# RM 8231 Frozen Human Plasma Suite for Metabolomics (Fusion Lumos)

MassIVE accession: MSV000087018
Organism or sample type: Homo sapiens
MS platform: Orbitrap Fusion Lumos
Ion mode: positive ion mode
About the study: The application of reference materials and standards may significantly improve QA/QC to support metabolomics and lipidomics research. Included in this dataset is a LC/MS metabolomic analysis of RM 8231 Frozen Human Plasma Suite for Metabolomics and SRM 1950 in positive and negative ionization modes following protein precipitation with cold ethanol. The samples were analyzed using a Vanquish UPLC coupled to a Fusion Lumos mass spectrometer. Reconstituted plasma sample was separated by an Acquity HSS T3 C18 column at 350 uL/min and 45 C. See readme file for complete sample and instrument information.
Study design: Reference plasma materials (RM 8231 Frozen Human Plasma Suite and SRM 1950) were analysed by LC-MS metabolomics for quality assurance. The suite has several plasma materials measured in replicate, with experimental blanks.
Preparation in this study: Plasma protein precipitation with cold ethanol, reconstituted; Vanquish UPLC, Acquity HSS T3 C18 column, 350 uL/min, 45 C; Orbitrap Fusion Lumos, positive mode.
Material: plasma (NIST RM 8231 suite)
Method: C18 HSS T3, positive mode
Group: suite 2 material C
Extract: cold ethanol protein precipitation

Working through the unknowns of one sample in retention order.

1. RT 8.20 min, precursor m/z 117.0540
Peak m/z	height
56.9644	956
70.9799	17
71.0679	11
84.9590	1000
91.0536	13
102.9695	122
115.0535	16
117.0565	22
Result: Best ion formula, uncertain: C5H9O3+. The call may need more than this one scan. Much of the strong signal is not assigned to this ion.

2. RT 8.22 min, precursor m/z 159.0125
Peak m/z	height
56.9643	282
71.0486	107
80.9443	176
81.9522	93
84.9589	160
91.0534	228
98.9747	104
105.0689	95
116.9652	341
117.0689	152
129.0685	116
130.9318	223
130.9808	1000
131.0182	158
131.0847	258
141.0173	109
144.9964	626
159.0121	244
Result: Mass differences fit CO to 131.0182, C2H4 to 130.9808, C3H6 to 116.9652. Formula: undetermined. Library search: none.

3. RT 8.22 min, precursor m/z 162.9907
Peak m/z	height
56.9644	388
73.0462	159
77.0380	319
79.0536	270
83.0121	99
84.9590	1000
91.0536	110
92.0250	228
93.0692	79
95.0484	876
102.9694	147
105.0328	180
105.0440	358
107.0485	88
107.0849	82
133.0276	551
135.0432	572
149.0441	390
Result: Probably not a sample metabolite as such: calcium adduct ion, CaC3H7O5+. Confidence 0.51.

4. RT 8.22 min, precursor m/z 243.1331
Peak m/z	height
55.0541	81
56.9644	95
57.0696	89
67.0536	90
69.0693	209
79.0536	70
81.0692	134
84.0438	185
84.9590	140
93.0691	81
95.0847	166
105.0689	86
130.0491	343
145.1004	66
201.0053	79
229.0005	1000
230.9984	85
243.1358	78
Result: C11H19N2O4+; most likely C11H18N2O4 as [M+H]+. No structure assigned.

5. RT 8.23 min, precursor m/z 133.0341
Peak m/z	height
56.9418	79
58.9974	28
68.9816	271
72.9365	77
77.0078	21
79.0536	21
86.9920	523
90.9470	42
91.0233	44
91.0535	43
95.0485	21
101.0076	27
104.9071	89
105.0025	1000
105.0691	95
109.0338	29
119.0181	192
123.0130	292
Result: Probably not a sample metabolite as such: magnesium adduct ion, MgC3H9O4+. Confidence 0.97.

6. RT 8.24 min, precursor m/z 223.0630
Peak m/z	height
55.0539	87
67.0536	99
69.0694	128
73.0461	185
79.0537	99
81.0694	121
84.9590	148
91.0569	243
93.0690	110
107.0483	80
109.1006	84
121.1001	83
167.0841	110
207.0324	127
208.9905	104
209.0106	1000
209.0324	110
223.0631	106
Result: By mass alone: 107.0483 C7H7O+, 93.0690 C7H9+, 81.0694 C6H9+, 79.0537 C6H7+, 69.0694 C5H9+, 67.0536 C5H7+, 55.0539 C4H7+. Formula: undetermined. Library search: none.

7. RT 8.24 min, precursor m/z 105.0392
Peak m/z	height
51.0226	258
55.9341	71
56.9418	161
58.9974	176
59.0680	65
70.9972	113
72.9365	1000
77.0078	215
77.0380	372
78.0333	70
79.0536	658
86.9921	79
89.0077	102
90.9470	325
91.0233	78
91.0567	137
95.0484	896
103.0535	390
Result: Mass differences fit C2H4 to 77.0078, C2H6O to 58.9974. Formula: undetermined. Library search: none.

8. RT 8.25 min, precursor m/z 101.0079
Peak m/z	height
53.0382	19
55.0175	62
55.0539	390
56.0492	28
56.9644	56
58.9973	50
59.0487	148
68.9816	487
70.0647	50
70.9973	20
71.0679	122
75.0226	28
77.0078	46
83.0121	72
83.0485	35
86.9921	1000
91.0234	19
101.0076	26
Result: Probably not a sample metabolite as such: magnesium adduct ion, MgC2H5O3+. Confidence 0.97.

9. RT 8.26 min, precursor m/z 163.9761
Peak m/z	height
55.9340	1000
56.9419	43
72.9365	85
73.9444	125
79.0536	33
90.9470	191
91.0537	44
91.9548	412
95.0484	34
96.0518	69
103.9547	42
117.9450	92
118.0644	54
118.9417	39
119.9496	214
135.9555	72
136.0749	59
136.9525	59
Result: Likely inorganic or metal-containing ion. Confidence 0.80.

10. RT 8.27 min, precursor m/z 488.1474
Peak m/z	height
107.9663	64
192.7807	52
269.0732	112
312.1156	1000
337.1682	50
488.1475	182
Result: C23H26N3O7S+; most likely C23H25N3O7S as [M+H]+. No structure assigned. Class: Benzothiazepines. This scan alone may not settle the call. Confidence 0.91.
Ranked candidates for C23H25N3O7S [M+H]+: 0.20 O=C(O)C1OC(Oc2ccc3c(c2)Sc2ccccc2C(N2CCNCC2)=N3)C(O)C(O)C1O (in silico); 0.80 other
Annotated peaks: 269.0732 C15H13N2OS+; 312.1156 C19H20O2S+•; 488.1475 C23H26N3O7S+ precursor

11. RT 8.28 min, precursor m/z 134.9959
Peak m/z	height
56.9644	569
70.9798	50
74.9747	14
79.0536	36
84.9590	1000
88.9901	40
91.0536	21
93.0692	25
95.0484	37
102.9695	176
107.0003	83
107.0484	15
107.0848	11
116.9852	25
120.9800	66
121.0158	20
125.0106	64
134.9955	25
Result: Probably not a sample metabolite as such: calcium adduct ion, CaC2H7O4+. Confidence 0.78.

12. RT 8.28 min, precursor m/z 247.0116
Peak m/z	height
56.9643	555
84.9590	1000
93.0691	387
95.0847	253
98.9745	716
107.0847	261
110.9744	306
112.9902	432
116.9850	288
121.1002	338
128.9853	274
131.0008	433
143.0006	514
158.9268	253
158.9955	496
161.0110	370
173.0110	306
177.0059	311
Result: Probably not a sample metabolite as such: calcium adduct ion, CaC7H11O7+. Confidence 0.58.

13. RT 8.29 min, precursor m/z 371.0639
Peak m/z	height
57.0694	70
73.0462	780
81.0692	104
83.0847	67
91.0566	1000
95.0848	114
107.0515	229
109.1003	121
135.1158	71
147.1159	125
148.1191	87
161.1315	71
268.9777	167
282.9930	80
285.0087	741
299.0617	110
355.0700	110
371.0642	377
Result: Likely siloxane background ion. Confidence 0.95.

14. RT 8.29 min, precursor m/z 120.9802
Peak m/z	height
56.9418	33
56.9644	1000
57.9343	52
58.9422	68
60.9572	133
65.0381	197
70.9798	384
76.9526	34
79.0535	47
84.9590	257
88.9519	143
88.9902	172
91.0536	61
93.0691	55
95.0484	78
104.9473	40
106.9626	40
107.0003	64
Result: Likely inorganic or metal-containing ion. Confidence 0.80.

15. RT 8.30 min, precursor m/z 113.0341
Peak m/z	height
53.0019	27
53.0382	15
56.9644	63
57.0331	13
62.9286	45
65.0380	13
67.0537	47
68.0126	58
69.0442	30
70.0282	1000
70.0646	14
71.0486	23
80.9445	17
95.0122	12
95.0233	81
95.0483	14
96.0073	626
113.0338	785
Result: Tentatively Uracil, O=c1cc[nH]c(=O)[nH]1 (C4H4N2O2, [M+H]+). Class: Diazines. Confidence 0.61.
Ranked candidates for C4H4N2O2 [M+H]+: 0.61 Uracil, O=c1cc[nH]c(=O)[nH]1; 0.39 other
Annotated peaks: 68.0126 C3H2NO+ loss of CH3NO; 70.0282 C3H4NO+ loss of HNCO; 95.0233 C4H3N2O+ loss of H2O; 96.0073 C4H2NO2+ loss of NH3; 113.0338 C4H5N2O2+ precursor

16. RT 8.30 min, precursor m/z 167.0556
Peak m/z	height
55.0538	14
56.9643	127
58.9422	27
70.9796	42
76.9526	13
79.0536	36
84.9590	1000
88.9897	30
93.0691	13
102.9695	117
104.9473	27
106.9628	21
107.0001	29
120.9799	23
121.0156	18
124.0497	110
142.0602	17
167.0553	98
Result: Best ion formula, uncertain: C6H7N4O2+. The call may need more than this one scan. Much of the strong signal is not assigned to this ion.

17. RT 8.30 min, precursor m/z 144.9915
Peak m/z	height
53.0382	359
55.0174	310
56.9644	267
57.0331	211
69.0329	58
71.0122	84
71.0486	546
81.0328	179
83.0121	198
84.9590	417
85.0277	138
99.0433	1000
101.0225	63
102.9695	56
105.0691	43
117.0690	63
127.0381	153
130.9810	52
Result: By mass alone: 83.0121 C4H3O2+, 71.0122 C3H3O2+. Formula: undetermined. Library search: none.

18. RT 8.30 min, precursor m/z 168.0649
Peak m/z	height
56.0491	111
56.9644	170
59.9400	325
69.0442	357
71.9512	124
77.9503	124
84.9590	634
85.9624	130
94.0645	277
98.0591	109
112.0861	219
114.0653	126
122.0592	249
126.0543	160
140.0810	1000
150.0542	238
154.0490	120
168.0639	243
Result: Best ion formula, uncertain: C8H10NO3+. Much of the strong signal is not assigned to this ion.

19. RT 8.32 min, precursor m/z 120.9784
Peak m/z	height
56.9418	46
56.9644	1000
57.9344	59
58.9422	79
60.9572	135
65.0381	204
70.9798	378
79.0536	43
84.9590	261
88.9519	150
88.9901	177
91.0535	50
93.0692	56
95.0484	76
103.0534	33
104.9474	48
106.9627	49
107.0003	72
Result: Mass differences fit CH4O to 88.9519, C2H4O2 to 60.9572. Formula: undetermined. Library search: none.

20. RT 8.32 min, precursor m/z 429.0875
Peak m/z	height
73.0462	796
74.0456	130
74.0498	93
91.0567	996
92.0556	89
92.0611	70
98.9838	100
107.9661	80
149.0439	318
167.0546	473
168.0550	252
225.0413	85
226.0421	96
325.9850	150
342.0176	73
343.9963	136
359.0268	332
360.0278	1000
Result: Likely siloxane background ion. This scan alone may not settle the call. Confidence 0.93.

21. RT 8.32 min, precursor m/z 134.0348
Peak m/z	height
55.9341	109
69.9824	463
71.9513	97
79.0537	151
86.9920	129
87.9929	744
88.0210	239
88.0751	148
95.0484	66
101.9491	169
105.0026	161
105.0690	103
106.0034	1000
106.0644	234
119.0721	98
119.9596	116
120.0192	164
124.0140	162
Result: Mass differences fit C2H4 to 106.0034, C2H6O to 87.9929. By mass alone: 95.0484 C6H7O+, 79.0537 C6H7+. Formula: undetermined. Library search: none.

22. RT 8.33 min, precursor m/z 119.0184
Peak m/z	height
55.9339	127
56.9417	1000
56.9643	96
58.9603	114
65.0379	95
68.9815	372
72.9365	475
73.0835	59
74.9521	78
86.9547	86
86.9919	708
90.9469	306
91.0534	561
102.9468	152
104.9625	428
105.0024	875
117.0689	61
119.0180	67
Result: Likely inorganic or metal-containing ion. Confidence 0.80.

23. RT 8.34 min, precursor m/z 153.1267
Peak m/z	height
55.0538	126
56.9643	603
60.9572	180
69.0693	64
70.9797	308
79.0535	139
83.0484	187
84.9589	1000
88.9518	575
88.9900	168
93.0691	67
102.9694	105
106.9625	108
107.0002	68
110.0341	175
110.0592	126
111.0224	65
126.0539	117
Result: C10H17O+; most likely C10H16O as [M+H]+. No structure assigned. Much of the strong signal is not assigned to this ion.

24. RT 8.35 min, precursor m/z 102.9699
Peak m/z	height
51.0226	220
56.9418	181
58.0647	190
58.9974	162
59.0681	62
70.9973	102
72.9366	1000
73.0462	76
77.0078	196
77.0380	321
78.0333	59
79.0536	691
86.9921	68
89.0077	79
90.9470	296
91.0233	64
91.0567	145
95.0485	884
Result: Formula: undetermined. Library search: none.

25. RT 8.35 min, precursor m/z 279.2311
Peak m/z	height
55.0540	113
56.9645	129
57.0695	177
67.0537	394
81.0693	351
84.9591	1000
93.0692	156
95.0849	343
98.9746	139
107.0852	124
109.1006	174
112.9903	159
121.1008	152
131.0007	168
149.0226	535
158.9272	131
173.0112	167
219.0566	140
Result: Best ion formula, uncertain: C18H31O2+. Much of the strong signal is not assigned to this ion.
